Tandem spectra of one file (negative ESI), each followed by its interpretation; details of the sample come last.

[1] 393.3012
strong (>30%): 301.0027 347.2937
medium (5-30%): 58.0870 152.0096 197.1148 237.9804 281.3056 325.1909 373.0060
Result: Best ion formula, uncertain: C24H41O4-. Much of the strong signal is not assigned to this ion. RT = 663 s Collision energy 40.

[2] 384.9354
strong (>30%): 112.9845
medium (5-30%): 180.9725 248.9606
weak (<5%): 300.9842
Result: Probably not a sample metabolite as such: salt cluster ion, C6O6F9Na2-. (p = 0.96). RT = 663 s Collision energy 40.

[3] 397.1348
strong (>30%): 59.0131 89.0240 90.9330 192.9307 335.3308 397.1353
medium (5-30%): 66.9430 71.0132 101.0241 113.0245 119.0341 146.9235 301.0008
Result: Unassigned. The spectrum may be mixed. RT = 664 s Collision energy 40.

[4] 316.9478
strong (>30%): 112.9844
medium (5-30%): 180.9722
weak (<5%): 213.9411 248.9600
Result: Probably not a sample metabolite as such: salt cluster ion, C5HO6F6Na2-. (p = 0.95). RT = 664 s Collision energy 40.

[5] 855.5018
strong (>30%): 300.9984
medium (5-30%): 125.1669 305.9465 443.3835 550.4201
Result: Best ion formula, uncertain: C45H76O13P-. This scan alone may not settle the call. The spectrum may be mixed. RT = 666 s Collision energy 40.

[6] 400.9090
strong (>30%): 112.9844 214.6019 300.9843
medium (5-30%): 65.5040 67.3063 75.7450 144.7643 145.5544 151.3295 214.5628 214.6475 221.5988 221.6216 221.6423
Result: Reads as inorganic or metal-containing ion. This scan alone may not settle the call. (p = 0.78). RT = 666 s Collision energy 40.

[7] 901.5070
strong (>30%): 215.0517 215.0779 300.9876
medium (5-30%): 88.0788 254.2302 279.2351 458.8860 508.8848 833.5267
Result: Best ion formula, uncertain: C46H78O15P-. Another ion of the same compound would help confirm this. RT = 667 s Collision energy 40.

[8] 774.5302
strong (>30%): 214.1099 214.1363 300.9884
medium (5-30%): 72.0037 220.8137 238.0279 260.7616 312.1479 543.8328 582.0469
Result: Best ion formula, uncertain: C41H77NO10P-. This scan alone may not settle the call. RT = 667 s Collision energy 40.

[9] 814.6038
strong (>30%): 216.1219 [C10H18NO4-] 216.1480
medium (5-30%): 59.9555 67.9792 80.0821 300.9998
Result: Best ion formula, uncertain: C45H84NO11-. (p = 0.55). RT = 667 s Collision energy 40.

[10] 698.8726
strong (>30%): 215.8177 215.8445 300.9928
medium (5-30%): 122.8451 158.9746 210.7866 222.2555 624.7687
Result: Reads as inorganic or metal-containing ion. (p = 0.65). RT = 668 s Collision energy 40.

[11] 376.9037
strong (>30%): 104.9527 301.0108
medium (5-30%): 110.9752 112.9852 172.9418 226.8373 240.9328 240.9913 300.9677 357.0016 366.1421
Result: Reads as inorganic or metal-containing ion. (p = 0.80). RT = 669 s Collision energy 40.

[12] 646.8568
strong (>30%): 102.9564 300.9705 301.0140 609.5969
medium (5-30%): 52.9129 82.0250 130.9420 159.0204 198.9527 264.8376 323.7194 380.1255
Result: Reads as inorganic or metal-containing ion. (p = 0.65). RT = 669 s Collision energy 40.

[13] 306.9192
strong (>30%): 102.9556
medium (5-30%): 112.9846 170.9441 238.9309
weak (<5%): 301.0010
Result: Reads as inorganic or metal-containing ion. (p = 0.80). RT = 670 s Collision energy 40.

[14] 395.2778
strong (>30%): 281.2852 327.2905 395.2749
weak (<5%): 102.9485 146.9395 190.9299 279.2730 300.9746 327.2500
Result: Ion formula C21H40NaO5-; adduct and structure open. Another ion of the same compound would help confirm this. RT = 670 s Collision energy 40.

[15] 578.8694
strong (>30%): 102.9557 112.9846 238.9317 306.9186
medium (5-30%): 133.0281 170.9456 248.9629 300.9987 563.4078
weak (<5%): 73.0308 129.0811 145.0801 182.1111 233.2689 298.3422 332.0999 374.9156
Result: Reads as inorganic or metal-containing ion. (p = 0.80). RT = 670 s Collision energy 40.

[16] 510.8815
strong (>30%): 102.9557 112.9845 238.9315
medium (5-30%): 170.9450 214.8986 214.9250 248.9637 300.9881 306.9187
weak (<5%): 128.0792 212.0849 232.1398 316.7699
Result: Reads as inorganic or metal-containing ion. (p = 0.80). RT = 671 s Collision energy 40.

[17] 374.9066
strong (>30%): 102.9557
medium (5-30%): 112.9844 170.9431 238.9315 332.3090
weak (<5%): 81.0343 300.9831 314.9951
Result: Probably not a sample metabolite as such: salt cluster ion, C5H5O10ClNa5-. (p = 0.97). RT = 671 s Collision energy 40.

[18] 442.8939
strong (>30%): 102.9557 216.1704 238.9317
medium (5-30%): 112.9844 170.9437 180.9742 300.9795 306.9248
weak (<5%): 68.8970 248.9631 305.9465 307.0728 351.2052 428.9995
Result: Reads as inorganic or metal-containing ion. (p = 0.80). RT = 671 s Collision energy 40.

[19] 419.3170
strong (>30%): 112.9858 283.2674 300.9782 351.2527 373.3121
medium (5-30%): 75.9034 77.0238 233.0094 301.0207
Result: Best ion formula, uncertain: C26H43O4-. Much of the strong signal is not assigned to this ion. RT = 671 s Collision energy 40.

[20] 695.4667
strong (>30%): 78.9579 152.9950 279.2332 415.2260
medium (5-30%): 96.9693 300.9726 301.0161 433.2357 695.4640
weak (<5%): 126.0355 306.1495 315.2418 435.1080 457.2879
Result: Ion formula C39H68O8P-; adduct and structure open. This scan alone may not settle the call. RT = 672 s Collision energy 40.

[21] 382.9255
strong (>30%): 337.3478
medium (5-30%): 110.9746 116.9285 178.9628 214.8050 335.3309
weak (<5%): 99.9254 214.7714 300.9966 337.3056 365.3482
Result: Reads as inorganic or metal-containing ion. This scan alone may not settle the call. (p = 0.78) The spectrum may be mixed. RT = 673 s Collision energy 40.

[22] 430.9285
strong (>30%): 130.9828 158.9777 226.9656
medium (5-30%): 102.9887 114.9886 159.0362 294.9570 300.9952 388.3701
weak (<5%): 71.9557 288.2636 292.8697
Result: Reads as inorganic or metal-containing ion. (p = 0.80) The spectrum may be mixed. RT = 673 s Collision energy 40.

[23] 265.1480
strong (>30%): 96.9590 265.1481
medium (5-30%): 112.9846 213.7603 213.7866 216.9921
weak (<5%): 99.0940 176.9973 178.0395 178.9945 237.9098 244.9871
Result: Candidate ion formulas, none certain: C12H25O4S- (score 0.08, explains 27%). RT = 673 s Collision energy 40.

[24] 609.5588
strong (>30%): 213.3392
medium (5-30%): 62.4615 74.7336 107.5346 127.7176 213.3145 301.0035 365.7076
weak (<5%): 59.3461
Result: Best ion formula, uncertain: C37H73N2O4-. This scan alone may not settle the call. Much of the strong signal is not assigned to this ion. RT = 675 s Collision energy 40.

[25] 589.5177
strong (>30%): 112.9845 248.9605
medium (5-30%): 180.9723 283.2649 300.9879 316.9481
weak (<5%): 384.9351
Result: Reads as inorganic or metal-containing ion. (p = 0.80) The spectrum may be mixed. RT = 675 s Collision energy 40.

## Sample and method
Organism or sample type: Triticum aestivum
Instrument: Thermo Q Exactive HF-X Orbitrap
Sample: material: grain; method: negative polarity, C18; extract: 80% methanol; strain: Zhengmai 7698; cultivar: ZM7698; sample source: wheat grains
Dataset: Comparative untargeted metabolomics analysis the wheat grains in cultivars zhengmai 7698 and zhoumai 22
